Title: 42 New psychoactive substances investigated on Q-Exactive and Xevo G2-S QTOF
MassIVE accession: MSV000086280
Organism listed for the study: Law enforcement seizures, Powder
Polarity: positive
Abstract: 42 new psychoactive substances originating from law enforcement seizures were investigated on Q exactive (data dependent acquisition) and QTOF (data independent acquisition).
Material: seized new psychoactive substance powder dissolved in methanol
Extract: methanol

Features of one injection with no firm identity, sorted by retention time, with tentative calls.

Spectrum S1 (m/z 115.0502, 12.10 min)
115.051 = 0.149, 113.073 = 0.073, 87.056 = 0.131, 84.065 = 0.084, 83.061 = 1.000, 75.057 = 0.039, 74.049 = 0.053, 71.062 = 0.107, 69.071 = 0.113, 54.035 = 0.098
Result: Tentative composition C4H7N2O2+. This scan alone may not settle the call.

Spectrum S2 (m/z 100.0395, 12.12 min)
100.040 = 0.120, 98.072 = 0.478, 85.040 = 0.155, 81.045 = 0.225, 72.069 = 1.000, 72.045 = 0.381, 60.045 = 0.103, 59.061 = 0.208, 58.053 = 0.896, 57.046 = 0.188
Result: Tentative composition C4H6NO2+. The call may need more than this one scan. Much of the strong signal is not assigned to this ion.

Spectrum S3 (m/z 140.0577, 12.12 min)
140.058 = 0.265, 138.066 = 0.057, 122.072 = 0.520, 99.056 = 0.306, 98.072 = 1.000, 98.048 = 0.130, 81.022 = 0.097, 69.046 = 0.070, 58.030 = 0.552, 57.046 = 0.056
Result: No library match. No formula scored well. Precursor loses C2H2O to 98.048. Fragments with one fitting formula: 99.056 C4H7N2O+, 69.046 C3H5N2+, 57.046 C2H5N2+.
